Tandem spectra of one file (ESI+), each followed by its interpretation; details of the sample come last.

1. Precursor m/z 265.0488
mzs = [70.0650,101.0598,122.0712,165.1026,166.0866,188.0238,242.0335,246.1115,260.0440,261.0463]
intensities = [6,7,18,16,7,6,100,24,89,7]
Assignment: Small ions: 122.0712 C6H8N3+, 101.0598 C5H9O2+, 70.0650 C4H8N+. Retention time: 0.6 min.

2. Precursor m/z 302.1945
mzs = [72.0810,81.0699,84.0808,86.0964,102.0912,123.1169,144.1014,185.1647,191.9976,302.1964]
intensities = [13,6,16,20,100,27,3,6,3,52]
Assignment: [M+H]+ of C15H27NO5; best candidate, uncertain: CC1(C)CC(OC(=O)CCC(=O)O)CC(C)(C)N1CCO. Estimated probability 0.62. Retention time: 0.6 min.
Possible structures for C15H27NO5 [M+H]+ (probability): CC1(C)CC(OC(=O)CCC(=O)O)CC(C)(C)N1CCO 0.62 | CC1(C)CC(O)CC(C)(C)N1CCOC(=O)CCC(=O)O 0.05 | CCON1C(C)(C)CC(OC(=O)CCC(=O)O)CC1(C)C 0.04 | CC(O)N1C(C)(C)CC(OC(=O)CCC(=O)O)CC1(C)C 0.03 | none of these 0.26
Peak formulas, by exact mass: m/z 302.1964 C15H28NO5+ precursor | m/z 123.1169 C9H15+ | m/z 102.0912 C5H12NO+ | m/z 86.0964 C5H12N+ | m/z 84.0808 C5H10N+ | m/z 81.0699 C6H9+ | m/z 72.0810 C4H10N+

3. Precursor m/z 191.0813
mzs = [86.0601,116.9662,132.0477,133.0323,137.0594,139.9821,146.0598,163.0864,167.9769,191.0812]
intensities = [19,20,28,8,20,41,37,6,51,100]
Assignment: Ion formula C10H11N2O2+; adduct and structure open. This ion alone may not settle the call. Retention time: 0.7 min.

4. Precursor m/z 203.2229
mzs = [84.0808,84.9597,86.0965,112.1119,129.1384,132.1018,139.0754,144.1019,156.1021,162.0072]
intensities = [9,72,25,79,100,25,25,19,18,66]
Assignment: [M+H]+ of C10H26N4; best candidate, uncertain: Spermine, NCCCNCCCCNCCCN. Much of the strong signal is not assigned to this ion. Retention time: 0.7 min.

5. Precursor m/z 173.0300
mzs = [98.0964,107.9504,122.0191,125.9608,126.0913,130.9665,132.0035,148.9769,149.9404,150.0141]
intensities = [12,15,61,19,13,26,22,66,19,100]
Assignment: Reads as inorganic or metal-containing ion. Estimated probability 0.80. Retention time: 0.7 min.

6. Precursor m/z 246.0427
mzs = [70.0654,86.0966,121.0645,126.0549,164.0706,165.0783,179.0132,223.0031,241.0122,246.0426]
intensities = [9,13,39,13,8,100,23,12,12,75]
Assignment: Tentative formulas, best first: C9H12NO5S+ (54% of fragment height). Top candidate: [M+H]+ of C9H11NO5S. Assuming C9H12NO5S+: fragment formulas: 164.0706 C9H10NO2+, 126.0549 C6H8NO2+, 121.0645 C8H9O+, 70.0654 C4H8N+. Retention time: 0.7 min.

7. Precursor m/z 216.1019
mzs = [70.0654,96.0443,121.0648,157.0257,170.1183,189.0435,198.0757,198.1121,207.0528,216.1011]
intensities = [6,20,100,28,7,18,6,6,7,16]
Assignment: Tentative composition C13H14NO2+. The call may need more than this one scan. Estimated probability 0.73. Retention time: 0.7 min.
Peak formulas, by exact mass: m/z 216.1011 C13H14NO2+ precursor | m/z 121.0648 C8H9O+ (loss of C5H5NO) | m/z 96.0443 C5H6NO+ | m/z 70.0654 C4H8N+

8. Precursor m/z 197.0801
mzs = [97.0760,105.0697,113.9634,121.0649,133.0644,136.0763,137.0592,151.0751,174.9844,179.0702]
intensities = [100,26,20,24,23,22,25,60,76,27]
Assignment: Tentative composition C10H13O4+. Retention time: 0.7 min.

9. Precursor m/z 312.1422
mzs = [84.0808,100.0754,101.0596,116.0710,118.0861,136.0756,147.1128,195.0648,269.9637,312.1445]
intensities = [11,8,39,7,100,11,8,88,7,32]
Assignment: Tentative composition C15H22NO6+. Estimated probability 0.66. Retention time: 0.7 min.
Peak formulas, by exact mass: m/z 312.1445 C15H22NO6+ precursor | m/z 195.0648 C10H11O4+ | m/z 136.0756 C8H10NO+ | m/z 118.0861 C5H12NO2+ | m/z 116.0710 C5H10NO2+ | m/z 101.0596 C5H9O2+ | m/z 100.0754 C5H10NO+ | m/z 84.0808 C5H10N+

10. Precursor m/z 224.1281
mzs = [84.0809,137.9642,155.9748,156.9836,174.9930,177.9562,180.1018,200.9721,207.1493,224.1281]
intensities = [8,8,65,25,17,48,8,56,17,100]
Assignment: Tentative composition C12H18NO3+. This ion alone may not settle the call. Much of the strong signal is not assigned to this ion. Retention time: 0.7 min.

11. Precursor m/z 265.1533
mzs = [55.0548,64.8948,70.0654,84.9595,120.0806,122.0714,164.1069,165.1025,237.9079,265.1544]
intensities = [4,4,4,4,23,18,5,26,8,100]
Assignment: Tentative composition C14H21N2O3+. A better scan would help confirm this. Estimated probability 0.68. Retention time: 0.7 min.
Peak formulas, by exact mass: m/z 265.1544 C14H21N2O3+ precursor | m/z 165.1025 C9H13N2O+ | m/z 164.1069 C10H14NO+ | m/z 120.0806 C8H10N+ | m/z 70.0654 C4H8N+ | m/z 55.0548 C4H7+

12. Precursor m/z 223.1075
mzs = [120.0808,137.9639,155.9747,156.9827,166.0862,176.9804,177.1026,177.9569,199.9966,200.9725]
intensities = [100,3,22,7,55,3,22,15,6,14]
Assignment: Likely Glycyl-phenylalanine, NCC(=O)NC(Cc1ccccc1)C(=O)O or a close isomer (C11H14N2O3, [M+H]+). Likely class: Carboxylic acids and derivatives. Estimated probability 0.88. Retention time: 0.8 min.
Possible structures for C11H14N2O3 [M+H]+ (probability): Glycyl-phenylalanine, NCC(=O)NC(Cc1ccccc1)C(=O)O 0.88 | none of these 0.12
Peak formulas, by exact mass: m/z 177.1026 C10H13N2O+ (loss of CH2O2) | m/z 166.0862 C9H12NO2+ (loss of C2H3NO) | m/z 120.0808 C8H10N+

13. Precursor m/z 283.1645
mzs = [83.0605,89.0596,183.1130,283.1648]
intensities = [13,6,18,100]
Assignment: Tentative composition C14H23N2O4+. A better scan would help confirm this. Estimated probability 0.72. Retention time: 0.8 min.
Peak formulas, by exact mass: m/z 283.1648 C14H23N2O4+ precursor | m/z 183.1130 C9H15N2O2+ | m/z 83.0605 C4H7N2+

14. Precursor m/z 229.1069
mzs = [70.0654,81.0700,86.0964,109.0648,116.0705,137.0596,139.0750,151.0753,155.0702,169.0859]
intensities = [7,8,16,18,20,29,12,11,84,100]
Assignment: Neutral losses: C2H4O2 to 169.0859. Small ions: 155.0702 C8H11O3+, 109.0648 C7H9O+, 86.0964 C5H12N+, 81.0700 C6H9+, 70.0654 C4H8N+. Retention time: 0.8 min.

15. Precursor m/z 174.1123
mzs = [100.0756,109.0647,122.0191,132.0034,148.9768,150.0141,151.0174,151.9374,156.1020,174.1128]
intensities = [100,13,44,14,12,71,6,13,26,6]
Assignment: C8H16NO3+; most likely C8H15NO3 as [M+H]+. No structure assigned. Much of the strong signal is not assigned to this ion. Retention time: 0.8 min.

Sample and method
Species: Rattus norvegicus
Acquired on: maXis
Sample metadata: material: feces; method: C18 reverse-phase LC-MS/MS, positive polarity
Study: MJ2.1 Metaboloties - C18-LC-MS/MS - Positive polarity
